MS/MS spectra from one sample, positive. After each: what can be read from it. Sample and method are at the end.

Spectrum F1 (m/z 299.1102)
89.060 ... 100 "C4H9O2+" / 299.110 ... 70 "C12H20NaO7+ (precursor)" / 133.086 ... 51 "C6H13O3+" / 283.175 ... 41 / 87.044 ... 35 "C4H7O2+" / 164.921 ... 34 / 177.112 ... 13 "C8H17O4+" / 97.101 ... 11 "C7H13+" / 57.070 ... 10 "C4H9+" / 186.912 ... 10 / 96.922 ... 9 / 71.086 ... 9 "C5H11+" / 81.070 ... 9 "C6H9+" / 123.117 ... 8 "C9H15+" / 164.931 ... 8 / 133.101 ... 8 "C10H13+" / 95.085 ... 7 "C7H11+" / 101.060 ... 7 "C5H9O2+" / 149.006 ... 7 "C2H6NaO6+" / 158.100 ... 7 / 144.176 ... 6 / 73.037 ... 6 / 67.055 ... 6 "C5H7+" / 69.070 ... 6 "C5H9+" / 53.939 ... 5
-> [M+Na]+ of C12H20O7; best candidate, uncertain: Triethyl citrate, CCOC(=O)CC(O)(CC(=O)OCC)C(=O)OCC. This ion alone may not settle the call. (p = 0.59). Elutes at 218 s.

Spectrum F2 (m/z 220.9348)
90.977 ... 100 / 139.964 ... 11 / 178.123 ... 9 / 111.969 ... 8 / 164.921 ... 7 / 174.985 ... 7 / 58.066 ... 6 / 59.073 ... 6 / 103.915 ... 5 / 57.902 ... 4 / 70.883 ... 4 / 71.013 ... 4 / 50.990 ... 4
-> Likely inorganic or metal-containing ion. (p = 0.80). Elutes at 219 s.

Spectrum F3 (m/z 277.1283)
157.050 ... 100 "C7H9O4+" / 80.948 ... 19 / 133.050 ... 16 "C5H9O4+" / 64.978 ... 13 / 129.019 ... 10 "C5H5O4+" / 90.977 ... 6 / 105.018 ... 6 "C3H5O4+" / 139.003 ... 5 / 164.930 ... 5 / 115.039 ... 4 "C5H7O3+" / 158.053 ... 4
-> [M+H]+ of C12H20O7, probably Triethyl citrate, CCOC(=O)CC(O)(CC(=O)OCC)C(=O)OCC. Class: Carboxylic acids and derivatives. (p = 0.84). Elutes at 218 s.
Chance of each structure for C12H20O7 [M+H]+: Triethyl citrate, CCOC(=O)CC(O)(CC(=O)OCC)C(=O)OCC: 84%; none of these: 16%

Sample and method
Species: Homo sapiens
Instrument: Q Exactive
Study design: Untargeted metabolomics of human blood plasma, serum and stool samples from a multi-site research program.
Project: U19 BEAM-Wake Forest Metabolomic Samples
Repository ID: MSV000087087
